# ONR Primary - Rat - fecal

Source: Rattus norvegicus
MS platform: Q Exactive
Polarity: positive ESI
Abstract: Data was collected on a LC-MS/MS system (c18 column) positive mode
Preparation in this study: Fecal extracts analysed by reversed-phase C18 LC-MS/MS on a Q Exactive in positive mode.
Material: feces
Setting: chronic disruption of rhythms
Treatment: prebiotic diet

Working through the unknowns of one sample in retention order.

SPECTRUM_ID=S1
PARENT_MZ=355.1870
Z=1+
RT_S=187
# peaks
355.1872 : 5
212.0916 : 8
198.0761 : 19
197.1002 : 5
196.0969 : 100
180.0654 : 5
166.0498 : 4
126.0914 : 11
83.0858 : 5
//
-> By mass alone: 126.0914 C7H12NO+. Tentative formulas, best first: C17H27N2O6+ (score 0.35, explains 84%).

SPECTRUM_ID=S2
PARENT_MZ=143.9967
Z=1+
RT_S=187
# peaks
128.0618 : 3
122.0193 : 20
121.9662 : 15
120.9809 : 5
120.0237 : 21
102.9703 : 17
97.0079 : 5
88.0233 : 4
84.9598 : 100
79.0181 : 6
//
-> Likely inorganic or metal-containing ion. This scan alone may not settle the call. Estimated probability 0.78.

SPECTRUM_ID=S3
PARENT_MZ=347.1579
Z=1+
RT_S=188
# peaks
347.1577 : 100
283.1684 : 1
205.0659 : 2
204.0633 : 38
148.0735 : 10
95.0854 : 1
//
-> Tentative composition C16H24N2NaO5+. This scan alone may not settle the call. Estimated probability 0.72.
Peaks:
  148.0735 C7H11NNaO+ (C9H13NO4 lost)
  204.0633 C9H11NNaO3+ (C7H13NO2 lost)
  347.1577 C16H24N2NaO5+ precursor

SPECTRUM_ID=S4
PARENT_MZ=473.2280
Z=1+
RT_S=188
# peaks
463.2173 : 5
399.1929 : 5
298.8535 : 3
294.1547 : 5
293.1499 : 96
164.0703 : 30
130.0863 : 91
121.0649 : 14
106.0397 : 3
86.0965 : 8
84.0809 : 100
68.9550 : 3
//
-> Tentative formulas, best first: C25H33N2O7+ (score 0.73, explains 86%). Assuming C25H33N2O7+: main product ions: 399.1929 C22H27N2O5+, 293.1499 C15H21N2O4+, 164.0703 C9H10NO2+, 130.0863 C6H12NO2+, 121.0649 C8H9O+, 86.0965 C5H12N+, 84.0809 C5H10N+.

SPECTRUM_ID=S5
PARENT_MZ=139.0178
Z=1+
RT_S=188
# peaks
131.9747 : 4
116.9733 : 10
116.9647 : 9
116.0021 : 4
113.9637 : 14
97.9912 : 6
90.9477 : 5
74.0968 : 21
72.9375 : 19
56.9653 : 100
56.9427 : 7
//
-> Likely inorganic or metal-containing ion. Estimated probability 0.80.

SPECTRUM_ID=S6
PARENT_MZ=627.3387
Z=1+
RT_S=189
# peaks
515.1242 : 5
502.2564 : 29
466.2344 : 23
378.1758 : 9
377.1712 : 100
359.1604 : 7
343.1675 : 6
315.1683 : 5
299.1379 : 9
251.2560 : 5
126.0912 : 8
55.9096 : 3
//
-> Tentative composition C33H47N4O8+. Estimated probability 0.63.
Peaks:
  126.0912 C7H12NO+
  359.1604 C19H23N2O5+
  377.1712 C19H25N2O6+
  466.2344 C26H32N3O5+ (C7H15NO3 lost)
  502.2564 C26H36N3O7+ (C7H11NO lost)

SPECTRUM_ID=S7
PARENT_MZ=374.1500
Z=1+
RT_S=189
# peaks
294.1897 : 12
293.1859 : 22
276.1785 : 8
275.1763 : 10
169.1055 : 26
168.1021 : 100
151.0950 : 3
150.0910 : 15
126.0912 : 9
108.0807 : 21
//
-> By mass alone: 126.0912 C7H12NO+, 108.0807 C7H10N+.

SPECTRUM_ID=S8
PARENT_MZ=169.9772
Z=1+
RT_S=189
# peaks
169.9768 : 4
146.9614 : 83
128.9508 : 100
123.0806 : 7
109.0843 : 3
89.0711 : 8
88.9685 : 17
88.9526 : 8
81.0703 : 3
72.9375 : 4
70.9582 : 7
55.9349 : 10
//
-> Likely inorganic or metal-containing ion. Estimated probability 0.80.

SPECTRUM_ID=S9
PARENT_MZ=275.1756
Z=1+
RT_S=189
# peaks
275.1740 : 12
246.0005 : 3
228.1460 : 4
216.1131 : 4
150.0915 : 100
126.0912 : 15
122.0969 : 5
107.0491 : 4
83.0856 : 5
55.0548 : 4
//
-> Likely formula C16H22N2O2 ([M+H]+, ion C16H23N2O2+). Estimated probability 0.71.
Peaks:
  83.0856 C6H11+ (C10H12N2O2 lost)
  122.0969 C8H12N+ (C8H11NO2 lost)
  126.0912 C7H12NO+ (C9H11NO lost)
  150.0915 C9H12NO+ (C7H11NO lost)
  275.1740 C16H23N2O2+ precursor

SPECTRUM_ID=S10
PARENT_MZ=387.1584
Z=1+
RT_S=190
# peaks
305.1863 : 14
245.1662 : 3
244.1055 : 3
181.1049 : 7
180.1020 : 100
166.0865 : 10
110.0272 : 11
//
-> Tentative formulas, best first: C17H27N2O6S+ (score 0.22, explains 81%).

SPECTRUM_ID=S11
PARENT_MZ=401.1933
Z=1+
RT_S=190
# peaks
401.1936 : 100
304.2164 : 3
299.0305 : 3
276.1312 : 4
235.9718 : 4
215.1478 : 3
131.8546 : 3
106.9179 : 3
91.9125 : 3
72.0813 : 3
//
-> Tentative composition C21H30NaO6+. This scan alone may not settle the call.

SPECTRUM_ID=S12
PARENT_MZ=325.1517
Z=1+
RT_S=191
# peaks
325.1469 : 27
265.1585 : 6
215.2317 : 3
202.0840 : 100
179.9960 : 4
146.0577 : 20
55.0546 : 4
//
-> Tentative composition C14H21N4O5+. May be an in-source fragment. Estimated probability 0.59.

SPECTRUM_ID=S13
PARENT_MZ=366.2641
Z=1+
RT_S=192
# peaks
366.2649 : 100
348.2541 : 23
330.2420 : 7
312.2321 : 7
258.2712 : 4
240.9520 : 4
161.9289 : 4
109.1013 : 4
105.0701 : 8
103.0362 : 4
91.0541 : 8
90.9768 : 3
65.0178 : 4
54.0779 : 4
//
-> Likely formula C21H35NO4 ([M+H]+, ion C21H36NO4+). Estimated probability 0.72.
Peaks:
  91.0541 C7H7+
  105.0701 C8H9+
  109.1013 C8H13+
  312.2321 C21H30NO+ (3 H2O lost)
  330.2420 C21H32NO2+ (2 H2O lost)
  348.2541 C21H34NO3+ (H2O lost)
  366.2649 C21H36NO4+ precursor

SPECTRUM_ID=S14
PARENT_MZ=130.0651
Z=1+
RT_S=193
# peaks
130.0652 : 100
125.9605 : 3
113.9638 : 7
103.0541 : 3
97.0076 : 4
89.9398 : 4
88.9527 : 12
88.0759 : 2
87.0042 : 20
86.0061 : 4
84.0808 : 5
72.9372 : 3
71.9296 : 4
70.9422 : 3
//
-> Composition C9H8N+; not identified further. May be an in-source fragment.

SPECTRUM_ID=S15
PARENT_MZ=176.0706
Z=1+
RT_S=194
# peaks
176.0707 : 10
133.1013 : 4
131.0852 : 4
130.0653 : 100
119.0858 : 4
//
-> Likely Indole-3-acetic acid, O=C(O)Cc1c[nH]c2ccccc12 (C10H9NO2, [M+H]+). Class: Indoles and derivatives. Estimated probability 0.76.
Candidates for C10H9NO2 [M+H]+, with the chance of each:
  Indole-3-acetic acid, O=C(O)Cc1c[nH]c2ccccc12: 76%
  not listed: 24%
Peaks:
  130.0653 C9H8N+ indolylmethyl (quinolinium)
  176.0707 C10H10NO2+ precursor
